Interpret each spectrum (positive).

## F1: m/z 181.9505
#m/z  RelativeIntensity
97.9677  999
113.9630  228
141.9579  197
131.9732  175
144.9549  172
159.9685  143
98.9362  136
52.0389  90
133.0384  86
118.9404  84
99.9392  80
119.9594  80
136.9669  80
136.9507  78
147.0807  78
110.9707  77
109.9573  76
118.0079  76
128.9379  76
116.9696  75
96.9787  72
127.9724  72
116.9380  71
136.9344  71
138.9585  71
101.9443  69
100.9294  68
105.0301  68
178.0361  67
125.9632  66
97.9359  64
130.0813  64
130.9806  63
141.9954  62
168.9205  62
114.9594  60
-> Reads as inorganic or metal-containing ion. A better scan would help confirm this. Observed at 12.0 min.

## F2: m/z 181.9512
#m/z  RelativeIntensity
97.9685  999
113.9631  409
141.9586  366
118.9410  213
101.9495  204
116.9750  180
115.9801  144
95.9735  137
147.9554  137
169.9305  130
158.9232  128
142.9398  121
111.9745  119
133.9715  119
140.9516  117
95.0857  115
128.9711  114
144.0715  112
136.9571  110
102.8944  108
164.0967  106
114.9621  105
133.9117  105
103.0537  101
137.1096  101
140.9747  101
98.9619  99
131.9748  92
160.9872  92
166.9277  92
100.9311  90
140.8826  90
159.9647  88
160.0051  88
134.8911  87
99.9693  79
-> Reads as inorganic or metal-containing ion. A better scan would help confirm this. Observed at 4.0 min.

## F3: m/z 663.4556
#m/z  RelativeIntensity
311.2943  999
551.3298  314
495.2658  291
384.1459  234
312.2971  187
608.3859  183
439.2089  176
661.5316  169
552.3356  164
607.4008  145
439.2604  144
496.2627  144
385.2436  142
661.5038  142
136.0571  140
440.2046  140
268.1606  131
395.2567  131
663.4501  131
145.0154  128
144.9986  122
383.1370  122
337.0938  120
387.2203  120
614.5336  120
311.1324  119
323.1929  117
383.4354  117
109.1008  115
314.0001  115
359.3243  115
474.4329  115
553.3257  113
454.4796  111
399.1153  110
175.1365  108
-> Best ion formula, uncertain: C42H64O4P+. The call may need more than this one scan. Observed at 10.8 min.

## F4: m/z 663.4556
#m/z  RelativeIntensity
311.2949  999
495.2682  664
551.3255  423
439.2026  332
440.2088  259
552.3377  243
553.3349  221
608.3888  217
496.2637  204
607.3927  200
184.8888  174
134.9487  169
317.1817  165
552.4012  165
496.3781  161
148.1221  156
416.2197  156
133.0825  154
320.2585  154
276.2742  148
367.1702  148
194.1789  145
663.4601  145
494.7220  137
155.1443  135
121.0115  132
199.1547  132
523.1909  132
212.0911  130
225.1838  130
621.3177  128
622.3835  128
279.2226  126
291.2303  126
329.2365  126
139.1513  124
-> Best ion formula, uncertain: C42H64O4P+. Observed at 14.8 min.

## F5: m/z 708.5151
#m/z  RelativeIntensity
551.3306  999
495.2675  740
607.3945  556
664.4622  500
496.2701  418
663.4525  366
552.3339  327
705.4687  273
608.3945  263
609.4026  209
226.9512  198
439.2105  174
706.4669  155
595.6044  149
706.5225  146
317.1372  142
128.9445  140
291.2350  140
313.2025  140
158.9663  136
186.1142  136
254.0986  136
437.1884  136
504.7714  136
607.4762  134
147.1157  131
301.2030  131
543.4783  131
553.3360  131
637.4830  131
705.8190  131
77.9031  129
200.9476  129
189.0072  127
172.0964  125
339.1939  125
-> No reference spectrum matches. Tentative formulas, best first: C37H75NO9P+ (73% of fragment height). Precursor loses C2H7N to 663.4525. Observed at 7.0 min.

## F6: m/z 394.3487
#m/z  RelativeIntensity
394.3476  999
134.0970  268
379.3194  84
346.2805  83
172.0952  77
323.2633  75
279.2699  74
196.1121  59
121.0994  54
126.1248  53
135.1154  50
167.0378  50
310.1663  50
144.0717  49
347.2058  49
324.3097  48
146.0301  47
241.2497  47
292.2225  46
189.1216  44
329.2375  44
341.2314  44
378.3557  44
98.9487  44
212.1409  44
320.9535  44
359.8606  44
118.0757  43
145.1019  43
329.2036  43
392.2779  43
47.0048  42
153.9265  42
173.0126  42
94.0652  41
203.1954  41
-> Best ion formula, uncertain: C28H44N+. A better scan would help confirm this. Observed at 6.9 min.

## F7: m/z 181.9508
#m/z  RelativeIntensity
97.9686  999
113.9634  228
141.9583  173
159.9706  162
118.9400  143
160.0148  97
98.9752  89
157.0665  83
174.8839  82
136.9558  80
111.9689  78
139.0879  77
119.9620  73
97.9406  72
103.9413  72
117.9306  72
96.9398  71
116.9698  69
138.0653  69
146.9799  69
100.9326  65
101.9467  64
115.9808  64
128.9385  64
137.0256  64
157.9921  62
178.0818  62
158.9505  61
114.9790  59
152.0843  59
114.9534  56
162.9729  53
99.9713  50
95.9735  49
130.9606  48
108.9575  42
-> Reads as inorganic or metal-containing ion. A better scan would help confirm this. Observed at 16.0 min.

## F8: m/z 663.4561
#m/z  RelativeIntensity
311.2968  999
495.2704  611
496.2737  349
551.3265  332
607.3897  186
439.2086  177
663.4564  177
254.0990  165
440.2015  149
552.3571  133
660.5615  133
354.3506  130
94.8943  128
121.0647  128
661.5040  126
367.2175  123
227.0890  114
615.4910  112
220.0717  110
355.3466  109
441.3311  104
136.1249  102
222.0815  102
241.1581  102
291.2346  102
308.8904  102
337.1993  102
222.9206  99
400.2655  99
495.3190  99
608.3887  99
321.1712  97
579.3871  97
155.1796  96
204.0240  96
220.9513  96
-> Best ion formula, uncertain: C42H64O4P+. A better scan would help confirm this. Observed at 6.8 min.
Peak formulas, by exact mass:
- 121.0647 = C8H9O+
- 155.1796 = C11H23+
- 337.1993 = C26H25+
- 439.2086 = C26H32O4P+
- 495.2704 = C30H40O4P+
- 551.3265 = C34H48O4P+
- 607.3897 = C38H56O4P+ (C4H8 lost)
- 663.4564 = C42H64O4P+ (precursor)

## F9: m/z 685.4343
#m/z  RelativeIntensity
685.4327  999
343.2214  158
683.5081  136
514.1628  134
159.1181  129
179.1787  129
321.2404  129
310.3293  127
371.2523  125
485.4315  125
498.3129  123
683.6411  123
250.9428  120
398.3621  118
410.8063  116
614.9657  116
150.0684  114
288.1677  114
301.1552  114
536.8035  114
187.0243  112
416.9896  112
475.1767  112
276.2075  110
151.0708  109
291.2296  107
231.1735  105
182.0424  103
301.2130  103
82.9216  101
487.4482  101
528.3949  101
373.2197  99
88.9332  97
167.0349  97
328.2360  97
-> Best ion formula, uncertain: C42H63NaO4P+. This ion alone may not settle the call. Observed at 14.7 min.

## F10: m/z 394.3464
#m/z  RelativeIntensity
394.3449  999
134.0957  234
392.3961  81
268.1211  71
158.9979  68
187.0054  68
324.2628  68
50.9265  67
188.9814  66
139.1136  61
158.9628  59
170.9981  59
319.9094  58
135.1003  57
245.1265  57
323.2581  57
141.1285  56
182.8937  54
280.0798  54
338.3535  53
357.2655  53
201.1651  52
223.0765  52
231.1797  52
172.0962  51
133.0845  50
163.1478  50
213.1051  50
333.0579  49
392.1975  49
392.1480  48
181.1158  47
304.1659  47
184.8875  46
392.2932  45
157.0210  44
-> Best ion formula, uncertain: C28H44N+. A better scan would help confirm this. Observed at 14.9 min.

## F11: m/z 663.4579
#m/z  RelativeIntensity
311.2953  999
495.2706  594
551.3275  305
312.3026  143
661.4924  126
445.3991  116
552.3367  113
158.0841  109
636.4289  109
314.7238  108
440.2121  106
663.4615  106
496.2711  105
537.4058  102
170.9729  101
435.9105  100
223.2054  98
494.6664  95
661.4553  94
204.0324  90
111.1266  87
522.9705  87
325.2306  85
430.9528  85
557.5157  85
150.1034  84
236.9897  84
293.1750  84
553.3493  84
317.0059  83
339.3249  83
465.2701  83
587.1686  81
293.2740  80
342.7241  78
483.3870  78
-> Best ion formula, uncertain: C42H64O4P+. A better scan would help confirm this. Observed at 7.0 min.

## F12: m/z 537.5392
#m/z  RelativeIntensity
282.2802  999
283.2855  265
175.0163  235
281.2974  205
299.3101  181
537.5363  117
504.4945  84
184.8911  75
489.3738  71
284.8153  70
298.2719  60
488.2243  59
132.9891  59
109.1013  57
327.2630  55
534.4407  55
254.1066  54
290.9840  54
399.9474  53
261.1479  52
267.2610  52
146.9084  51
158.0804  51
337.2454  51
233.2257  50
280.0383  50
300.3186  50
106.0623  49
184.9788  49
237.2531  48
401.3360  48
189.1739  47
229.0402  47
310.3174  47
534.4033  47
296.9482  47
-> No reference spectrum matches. Tentative formulas, best first: C34H69N2O2+ (53% of fragment height). Observed at 7.0 min.

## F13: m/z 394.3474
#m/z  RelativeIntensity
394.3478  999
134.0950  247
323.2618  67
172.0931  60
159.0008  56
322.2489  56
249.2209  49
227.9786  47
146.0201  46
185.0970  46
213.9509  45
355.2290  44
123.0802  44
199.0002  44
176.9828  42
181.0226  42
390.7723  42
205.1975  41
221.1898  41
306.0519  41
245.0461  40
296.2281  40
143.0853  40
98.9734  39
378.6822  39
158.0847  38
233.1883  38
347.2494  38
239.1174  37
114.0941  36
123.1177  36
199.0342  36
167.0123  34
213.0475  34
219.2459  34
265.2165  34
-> Best ion formula, uncertain: C28H44N+. A better scan would help confirm this. Observed at 10.9 min.

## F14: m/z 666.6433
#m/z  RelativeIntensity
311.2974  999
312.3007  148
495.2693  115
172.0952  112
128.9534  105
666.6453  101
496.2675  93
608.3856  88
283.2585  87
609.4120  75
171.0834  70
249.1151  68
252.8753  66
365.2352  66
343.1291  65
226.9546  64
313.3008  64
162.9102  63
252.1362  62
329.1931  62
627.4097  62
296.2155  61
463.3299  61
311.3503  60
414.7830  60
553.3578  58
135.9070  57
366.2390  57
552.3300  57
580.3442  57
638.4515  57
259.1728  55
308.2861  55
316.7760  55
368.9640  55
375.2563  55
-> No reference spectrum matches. Tentative formulas, best first: C42H84NO4+ (51% of fragment height). Observed at 3.1 min.

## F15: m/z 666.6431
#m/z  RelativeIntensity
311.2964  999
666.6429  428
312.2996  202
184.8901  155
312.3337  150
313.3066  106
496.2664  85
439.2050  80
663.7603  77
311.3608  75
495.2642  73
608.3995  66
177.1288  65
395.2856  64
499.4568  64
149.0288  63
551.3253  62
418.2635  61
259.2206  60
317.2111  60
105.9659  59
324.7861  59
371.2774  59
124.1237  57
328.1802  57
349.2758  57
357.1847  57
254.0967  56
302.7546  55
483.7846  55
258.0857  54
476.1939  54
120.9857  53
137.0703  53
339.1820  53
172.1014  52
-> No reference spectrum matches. Tentative formulas, best first: C42H84NO4+ (34% of fragment height). Observed at 7.1 min.

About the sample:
Acquired on: maXis
Run details: run type: blank
Study: Cave Bacteria Metabolic Profiling
Keywords: Cave Bacteria
